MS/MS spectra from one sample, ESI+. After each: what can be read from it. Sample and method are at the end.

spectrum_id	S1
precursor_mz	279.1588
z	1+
137.1314: 3.0%
149.0234: 100.0% = C8H5O3+
220.9716: 4.4%
229.9226: 8.9%
239.9210: 6.0%
261.2235: 4.1%
Call: C16H23O4+; most likely C16H22O4 as [M+H]+. No structure assigned. Estimated probability 0.92. tR 5 s.
Candidates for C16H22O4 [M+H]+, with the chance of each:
- Dibutyl phthalate, CCCCOC(=O)c1ccccc1C(=O)OCCCC, p=30%
- Diisobutyl phthalate, CC(C)COC(=O)c1ccccc1C(=O)OCC(C)C, p=8%
- MEHP, CCCCC(CC)COC(=O)c1ccccc1C(=O)O, p=5%
- Octyl hydrogen phthalate, CCCCCCCCOC(=O)c1ccccc1C(=O)O, p=5%
- something else, p=52%

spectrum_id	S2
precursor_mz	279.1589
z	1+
95.0850: 3.1%
149.0233: 100.0% = C8H5O3+
158.9032: 4.1%
220.9706: 3.6%
229.9245: 7.2%
239.9201: 7.8%
261.2209: 3.8%
Call: C16H23O4+; most likely C16H22O4 as [M+H]+. No structure assigned. Class: Benzene and substituted derivatives. A better scan would help confirm this. Estimated probability 0.79. tR 15 s.

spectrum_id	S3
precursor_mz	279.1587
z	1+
95.0489: 3.8%
149.0234: 100.0% = C8H5O3+
229.9247: 4.5%
239.9218: 5.0%
243.2111: 3.3%
Call: C16H23O4+; most likely C16H22O4 as [M+H]+. No structure assigned. Estimated probability 0.91. tR 36 s.
Candidates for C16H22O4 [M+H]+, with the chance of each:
- Dibutyl phthalate, CCCCOC(=O)c1ccccc1C(=O)OCCCC, p=30%
- Diisobutyl phthalate, CC(C)COC(=O)c1ccccc1C(=O)OCC(C)C, p=8%
- MEHP, CCCCC(CC)COC(=O)c1ccccc1C(=O)O, p=5%
- Octyl hydrogen phthalate, CCCCCCCCOC(=O)c1ccccc1C(=O)O, p=5%
- something else, p=52%

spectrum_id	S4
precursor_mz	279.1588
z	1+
149.0233: 100.0% = C8H5O3+
229.9213: 5.4%
261.2235: 3.1%
Call: C16H23O4+; most likely C16H22O4 as [M+H]+. No structure assigned. Class: Benzene and substituted derivatives. Estimated probability 0.90. tR 46 s.
Candidates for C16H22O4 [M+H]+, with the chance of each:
- Dibutyl phthalate, CCCCOC(=O)c1ccccc1C(=O)OCCCC, p=30%
- Diisobutyl phthalate, CC(C)COC(=O)c1ccccc1C(=O)OCC(C)C, p=8%
- MEHP, CCCCC(CC)COC(=O)c1ccccc1C(=O)O, p=5%
- Octyl hydrogen phthalate, CCCCCCCCOC(=O)c1ccccc1C(=O)O, p=5%
- something else, p=52%

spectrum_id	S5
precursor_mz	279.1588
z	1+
95.0856: 3.5%
149.0233: 100.0% = C8H5O3+
158.9032: 3.4%
229.9241: 3.1%
239.9197: 3.7%
261.2206: 3.6%
Call: C16H23O4+; most likely C16H22O4 as [M+H]+. No structure assigned. Estimated probability 0.91. tR 68 s.
Candidates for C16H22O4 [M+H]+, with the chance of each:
- Dibutyl phthalate, CCCCOC(=O)c1ccccc1C(=O)OCCCC, p=30%
- Diisobutyl phthalate, CC(C)COC(=O)c1ccccc1C(=O)OCC(C)C, p=8%
- MEHP, CCCCC(CC)COC(=O)c1ccccc1C(=O)O, p=5%
- Octyl hydrogen phthalate, CCCCCCCCOC(=O)c1ccccc1C(=O)O, p=5%
- something else, p=52%

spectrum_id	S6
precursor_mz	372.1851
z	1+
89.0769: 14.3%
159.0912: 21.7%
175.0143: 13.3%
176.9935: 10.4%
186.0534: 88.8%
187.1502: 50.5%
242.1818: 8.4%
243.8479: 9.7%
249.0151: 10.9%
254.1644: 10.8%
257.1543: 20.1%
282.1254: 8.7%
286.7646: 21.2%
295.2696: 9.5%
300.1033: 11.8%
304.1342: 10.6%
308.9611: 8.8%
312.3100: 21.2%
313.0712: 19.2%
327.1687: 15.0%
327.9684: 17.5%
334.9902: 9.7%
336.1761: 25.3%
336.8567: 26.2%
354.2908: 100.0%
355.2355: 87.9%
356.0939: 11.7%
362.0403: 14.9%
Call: Not annotated. tR 73 s.

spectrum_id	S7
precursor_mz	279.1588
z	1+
149.0233: 100.0% = C8H5O3+
Call: C16H23O4+; most likely C16H22O4 as [M+H]+. No structure assigned. Estimated probability 0.75. tR 89 s.
Candidates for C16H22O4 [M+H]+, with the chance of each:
- Diisobutyl phthalate, CC(C)COC(=O)c1ccccc1C(=O)OCC(C)C, p=30%
- Dibutyl phthalate, CCCCOC(=O)c1ccccc1C(=O)OCCCC, p=6%
- Octyl hydrogen phthalate, CCCCCCCCOC(=O)c1ccccc1C(=O)O, p=5%
- something else, p=59%

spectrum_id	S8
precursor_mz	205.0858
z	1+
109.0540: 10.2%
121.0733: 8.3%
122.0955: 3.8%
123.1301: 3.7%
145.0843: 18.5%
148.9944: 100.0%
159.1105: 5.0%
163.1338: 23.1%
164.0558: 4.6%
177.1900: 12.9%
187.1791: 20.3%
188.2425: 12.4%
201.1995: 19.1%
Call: Best ion formula, uncertain: C12H13O3+. A better scan would help confirm this. Much of the strong signal is not assigned to this ion. tR 92 s.

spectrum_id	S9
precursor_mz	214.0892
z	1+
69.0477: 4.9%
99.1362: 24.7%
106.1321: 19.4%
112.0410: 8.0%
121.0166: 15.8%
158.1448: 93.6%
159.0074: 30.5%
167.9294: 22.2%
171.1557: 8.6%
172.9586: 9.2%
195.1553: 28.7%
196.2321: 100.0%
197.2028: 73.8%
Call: Best ion formula, uncertain: C10H16NO2S+. A better scan would help confirm this. Much of the strong signal is not assigned to this ion. tR 98 s.

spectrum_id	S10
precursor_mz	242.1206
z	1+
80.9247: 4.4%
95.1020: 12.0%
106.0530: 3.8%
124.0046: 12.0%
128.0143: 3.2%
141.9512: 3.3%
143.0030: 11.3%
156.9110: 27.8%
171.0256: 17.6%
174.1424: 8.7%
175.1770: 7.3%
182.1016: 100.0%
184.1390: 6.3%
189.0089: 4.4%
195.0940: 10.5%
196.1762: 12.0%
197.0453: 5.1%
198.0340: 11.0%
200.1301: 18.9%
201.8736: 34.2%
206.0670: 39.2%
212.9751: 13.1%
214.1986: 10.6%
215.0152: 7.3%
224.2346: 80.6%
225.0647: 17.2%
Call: Best ion formula, uncertain: C12H20NO2S+. A better scan would help confirm this. Much of the strong signal is not assigned to this ion. tR 123 s.

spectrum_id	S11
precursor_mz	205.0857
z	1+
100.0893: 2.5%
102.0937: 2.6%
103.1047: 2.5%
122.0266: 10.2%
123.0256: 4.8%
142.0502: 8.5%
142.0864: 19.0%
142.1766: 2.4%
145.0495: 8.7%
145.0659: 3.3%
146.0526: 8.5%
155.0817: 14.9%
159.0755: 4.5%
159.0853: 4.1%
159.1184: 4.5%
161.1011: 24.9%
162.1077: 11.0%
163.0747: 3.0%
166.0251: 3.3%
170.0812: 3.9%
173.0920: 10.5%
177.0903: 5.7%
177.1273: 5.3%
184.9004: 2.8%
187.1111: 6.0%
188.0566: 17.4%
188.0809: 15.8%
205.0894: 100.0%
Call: Best ion formula, uncertain: C12H13O3+. A better scan would help confirm this. tR 132 s.

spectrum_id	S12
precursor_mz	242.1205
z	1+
106.0648: 2.2% = C7H8N+
196.0792: 0.7% = C10H14NOS+ loss of C2H6O
214.0897: 0.8% = C10H16NO2S+ loss of C2H4
242.1205: 100.0% = C12H20NO2S+ (precursor)
Call: C12H20NO2S+; most likely C12H19NO2S as [M+H]+. No structure assigned. A better scan would help confirm this. Estimated probability 0.82. tR 133 s.
Candidates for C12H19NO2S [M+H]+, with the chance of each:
- CCSc1cc(OC)c(CCN)cc1OC, p=37%
- 1-(2,5-dimethoxy-4-methylsulfanylphenyl)propan-2-amine, COc1cc(SC)c(OC)cc1CC(C)N, p=3%
- something else, p=60%

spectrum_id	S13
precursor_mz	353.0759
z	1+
101.0595: 3.5%
127.0154: 100.0% = C2H8O4P+
179.0468: 16.8% = C6H12O4P+
197.0575: 17.4% = C6H14O5P+
227.0681: 83.7% = C7H16O6P+
Call: C9H23O10P2+; most likely C9H22O10P2 as [M+H]+. No structure assigned. Estimated probability 0.83. tR 137 s.
Candidates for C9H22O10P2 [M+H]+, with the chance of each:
- COP(=O)(OC)OCC(CO)(CO)COP(=O)(OC)OC (in silico), p=18%
- something else, p=82%

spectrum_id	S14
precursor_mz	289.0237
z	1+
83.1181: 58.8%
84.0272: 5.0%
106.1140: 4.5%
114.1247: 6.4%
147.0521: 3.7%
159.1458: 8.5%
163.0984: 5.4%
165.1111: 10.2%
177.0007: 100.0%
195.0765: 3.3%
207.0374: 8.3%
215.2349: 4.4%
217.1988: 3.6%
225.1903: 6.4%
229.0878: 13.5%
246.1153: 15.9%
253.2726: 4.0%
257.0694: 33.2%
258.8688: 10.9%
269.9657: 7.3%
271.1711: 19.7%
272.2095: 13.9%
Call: Composition C7H15O8P2+; not identified further. A better scan would help confirm this. Much of the strong signal is not assigned to this ion. tR 141 s.

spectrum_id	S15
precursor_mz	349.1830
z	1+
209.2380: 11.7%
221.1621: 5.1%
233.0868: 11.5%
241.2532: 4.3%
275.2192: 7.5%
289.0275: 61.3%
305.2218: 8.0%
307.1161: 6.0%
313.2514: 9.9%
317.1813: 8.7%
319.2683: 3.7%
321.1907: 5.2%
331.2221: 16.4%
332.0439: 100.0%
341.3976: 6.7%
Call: Best ion formula, uncertain: C14H30NaO8+. Another ion of the same compound would help confirm this. tR 143 s.

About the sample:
Acquired on: LTQ Velos ETD
Method: lipidomics LC-MS/MS positive mode
Run type: pooled QC
Data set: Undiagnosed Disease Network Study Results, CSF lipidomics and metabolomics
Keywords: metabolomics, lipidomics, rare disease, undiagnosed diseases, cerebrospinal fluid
